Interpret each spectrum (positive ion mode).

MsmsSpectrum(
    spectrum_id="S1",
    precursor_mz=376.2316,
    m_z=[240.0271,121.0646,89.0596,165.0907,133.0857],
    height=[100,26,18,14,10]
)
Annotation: C18H34NO7+; most likely C18H30O7 as [M+NH4]+. No structure assigned. Much of the strong signal is not assigned to this ion. RT = 1279 s

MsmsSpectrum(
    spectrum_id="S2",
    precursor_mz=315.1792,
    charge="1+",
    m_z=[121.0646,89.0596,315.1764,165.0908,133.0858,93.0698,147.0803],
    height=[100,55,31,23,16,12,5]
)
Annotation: [M+H]+ of C16H26O6; a weak lead is 2-[2-[2-[2-(2-phenoxyethoxy)ethoxy]ethoxy]ethoxy]ethanol, OCCOCCOCCOCCOCCOc1ccccc1 or something close to it. (p = 0.53). RT = 1282 s.
Peak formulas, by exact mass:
89.0596 = C4H9O2+
93.0698 = C7H9+
121.0646 = C8H9O+
133.0858 = C6H13O3+
147.0803 = C10H11O+
165.0908 = C10H13O2+
315.1764 = C16H27O6+ precursor
Possible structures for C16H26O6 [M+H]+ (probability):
2-[2-[2-[2-(2-phenoxyethoxy)ethoxy]ethoxy]ethoxy]ethanol, OCCOCCOCCOCCOCCOc1ccccc1: 0.42
none of these: 0.58

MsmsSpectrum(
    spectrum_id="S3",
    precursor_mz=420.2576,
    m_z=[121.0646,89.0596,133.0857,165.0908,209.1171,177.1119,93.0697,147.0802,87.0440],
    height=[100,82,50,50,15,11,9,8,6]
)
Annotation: [M+NH4]+ of C20H34O8, probably OCCOCCOCCOCCOCCOCCOCCOc1ccccc1. Class: Phenol ethers. (p = 0.78). RT = 1282 s.
Peak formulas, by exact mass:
87.0440 = C4H7O2+
89.0596 = C4H9O2+
93.0697 = C7H9+
121.0646 = C8H9O+
133.0857 = C6H13O3+
147.0802 = C10H11O+
165.0908 = C10H13O2+
177.1119 = C8H17O4+
209.1171 = C12H17O3+
Possible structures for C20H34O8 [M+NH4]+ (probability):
OCCOCCOCCOCCOCCOCCOCCOc1ccccc1: 0.78
none of these: 0.22

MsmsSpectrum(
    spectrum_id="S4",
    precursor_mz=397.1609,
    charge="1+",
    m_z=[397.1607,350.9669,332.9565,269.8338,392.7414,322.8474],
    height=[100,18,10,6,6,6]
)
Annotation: Tentative composition C18H30KO7+. This ion alone may not settle the call. RT = 1290 s

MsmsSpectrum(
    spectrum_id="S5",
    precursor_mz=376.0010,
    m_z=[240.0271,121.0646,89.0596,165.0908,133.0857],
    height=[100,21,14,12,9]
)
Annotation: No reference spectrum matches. Formula: undetermined. Fragments with one fitting formula: 133.0857 C6H13O3+, 121.0646 C8H9O+, 89.0596 C4H9O2+. RT = 1307 s

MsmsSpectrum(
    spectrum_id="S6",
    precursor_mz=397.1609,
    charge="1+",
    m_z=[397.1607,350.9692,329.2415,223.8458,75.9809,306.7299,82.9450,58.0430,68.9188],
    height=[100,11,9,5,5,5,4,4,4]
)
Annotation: Tentative composition C18H30KO7+. This ion alone may not settle the call. RT = 1315 s

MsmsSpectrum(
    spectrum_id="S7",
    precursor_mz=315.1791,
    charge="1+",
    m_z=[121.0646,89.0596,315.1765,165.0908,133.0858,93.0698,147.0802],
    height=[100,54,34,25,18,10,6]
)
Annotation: [M+H]+ of C16H26O6; a weak lead is 2-[2-[2-[2-(2-phenoxyethoxy)ethoxy]ethoxy]ethoxy]ethanol, OCCOCCOCCOCCOCCOc1ccccc1 or something close to it. Class: Phenol ethers. (p = 0.53). RT = 1318 s.
Peak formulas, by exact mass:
89.0596 = C4H9O2+
93.0698 = C7H9+
121.0646 = C8H9O+
133.0858 = C6H13O3+
147.0802 = C10H11O+
165.0908 = C10H13O2+
315.1765 = C16H27O6+ precursor
Possible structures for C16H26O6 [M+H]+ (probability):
2-[2-[2-[2-(2-phenoxyethoxy)ethoxy]ethoxy]ethoxy]ethanol, OCCOCCOCCOCCOCCOc1ccccc1: 0.42
none of these: 0.58

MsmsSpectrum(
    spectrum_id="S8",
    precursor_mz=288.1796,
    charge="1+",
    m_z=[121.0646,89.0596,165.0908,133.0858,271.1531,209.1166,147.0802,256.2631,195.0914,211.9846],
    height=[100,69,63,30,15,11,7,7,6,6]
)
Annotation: [M+NH4]+ of C14H22O5, probably 2-[2-[2-(2-phenoxyethoxy)ethoxy]ethoxy]ethanol, OCCOCCOCCOCCOc1ccccc1. Class: Phenol ethers. (p = 0.74). RT = 1322 s.
Peak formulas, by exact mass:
89.0596 = C4H9O2+
121.0646 = C8H9O+
133.0858 = C6H13O3+
147.0802 = C10H11O+
209.1166 = C12H17O3+ (C2H9NO2 lost)
271.1531 = C14H23O5+ (NH3 lost)
Possible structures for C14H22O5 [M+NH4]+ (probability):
2-[2-[2-(2-phenoxyethoxy)ethoxy]ethoxy]ethanol, OCCOCCOCCOCCOc1ccccc1: 0.74
none of these: 0.26

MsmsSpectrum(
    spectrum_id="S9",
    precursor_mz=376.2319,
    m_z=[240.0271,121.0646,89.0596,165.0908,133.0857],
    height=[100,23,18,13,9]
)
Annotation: C18H34NO7+; most likely C18H30O7 as [M+NH4]+. No structure assigned. Much of the strong signal is not assigned to this ion. RT = 1323 s

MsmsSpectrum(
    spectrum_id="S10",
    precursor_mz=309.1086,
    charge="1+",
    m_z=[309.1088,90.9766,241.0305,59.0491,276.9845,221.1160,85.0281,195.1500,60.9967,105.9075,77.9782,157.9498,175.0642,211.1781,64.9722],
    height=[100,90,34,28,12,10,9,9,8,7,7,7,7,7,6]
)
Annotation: Tentative composition C14H22KO5+. This ion alone may not settle the call. RT = 1326 s

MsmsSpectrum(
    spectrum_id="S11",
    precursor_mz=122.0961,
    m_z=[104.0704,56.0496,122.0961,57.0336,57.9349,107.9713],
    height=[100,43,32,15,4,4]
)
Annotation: Composition C8H12N+; not identified further. RT = 1327 s

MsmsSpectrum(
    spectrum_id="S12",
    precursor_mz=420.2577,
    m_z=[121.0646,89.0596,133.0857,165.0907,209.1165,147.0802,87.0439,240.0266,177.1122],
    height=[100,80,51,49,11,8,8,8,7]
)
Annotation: [M+NH4]+ of C20H34O8, probably OCCOCCOCCOCCOCCOCCOCCOc1ccccc1. Class: Phenol ethers. (p = 0.78). RT = 1331 s.
Peak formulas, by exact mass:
87.0439 = C4H7O2+
89.0596 = C4H9O2+
121.0646 = C8H9O+
133.0857 = C6H13O3+
147.0802 = C10H11O+
165.0907 = C10H13O2+
177.1122 = C8H17O4+
209.1165 = C12H17O3+
Possible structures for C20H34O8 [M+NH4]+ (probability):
OCCOCCOCCOCCOCCOCCOCCOc1ccccc1: 0.78
none of these: 0.22

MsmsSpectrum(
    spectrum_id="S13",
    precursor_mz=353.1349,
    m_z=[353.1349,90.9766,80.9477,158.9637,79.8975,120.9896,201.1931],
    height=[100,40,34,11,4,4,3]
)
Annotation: Tentative composition C16H26KO6+. This ion alone may not settle the call. RT = 1341 s

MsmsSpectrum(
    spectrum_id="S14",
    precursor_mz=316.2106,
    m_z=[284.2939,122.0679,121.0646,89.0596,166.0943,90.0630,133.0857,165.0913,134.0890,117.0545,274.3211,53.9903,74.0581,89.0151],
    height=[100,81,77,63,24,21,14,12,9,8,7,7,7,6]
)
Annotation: C16H30NO5+; most likely C16H26O5 as [M+NH4]+. No structure assigned. Much of the strong signal is not assigned to this ion. RT = 1344 s

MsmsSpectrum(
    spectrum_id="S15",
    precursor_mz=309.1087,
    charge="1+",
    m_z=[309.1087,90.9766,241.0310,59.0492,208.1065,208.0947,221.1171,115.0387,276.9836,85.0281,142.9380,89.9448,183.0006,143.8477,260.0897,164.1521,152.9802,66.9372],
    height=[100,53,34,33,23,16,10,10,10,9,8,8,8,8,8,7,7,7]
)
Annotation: Tentative composition C14H22KO5+. This ion alone may not settle the call. RT = 1358 s

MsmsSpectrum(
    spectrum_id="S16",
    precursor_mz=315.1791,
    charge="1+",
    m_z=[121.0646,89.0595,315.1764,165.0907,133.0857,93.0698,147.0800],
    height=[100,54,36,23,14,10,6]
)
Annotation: [M+H]+ of C16H26O6; a weak lead is 2-[2-[2-[2-(2-phenoxyethoxy)ethoxy]ethoxy]ethoxy]ethanol, OCCOCCOCCOCCOCCOc1ccccc1 or something close to it. Class: Phenol ethers. (p = 0.53). RT = 1363 s.
Peak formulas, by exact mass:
89.0595 = C4H9O2+
93.0698 = C7H9+
121.0646 = C8H9O+
133.0857 = C6H13O3+
147.0800 = C10H11O+
165.0907 = C10H13O2+
315.1764 = C16H27O6+ precursor
Possible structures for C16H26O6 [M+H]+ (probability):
2-[2-[2-[2-(2-phenoxyethoxy)ethoxy]ethoxy]ethoxy]ethanol, OCCOCCOCCOCCOCCOc1ccccc1: 0.42
none of these: 0.58

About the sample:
Mass spectrometer: Q Exactive HF
Preparation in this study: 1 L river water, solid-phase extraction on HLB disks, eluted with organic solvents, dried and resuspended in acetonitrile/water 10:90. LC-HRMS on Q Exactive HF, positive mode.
Material: river surface water
Extract: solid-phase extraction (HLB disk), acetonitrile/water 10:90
Method: LC-HRMS Q Exactive HF, positive mode
Setting: river, Luxembourg monitoring
Title: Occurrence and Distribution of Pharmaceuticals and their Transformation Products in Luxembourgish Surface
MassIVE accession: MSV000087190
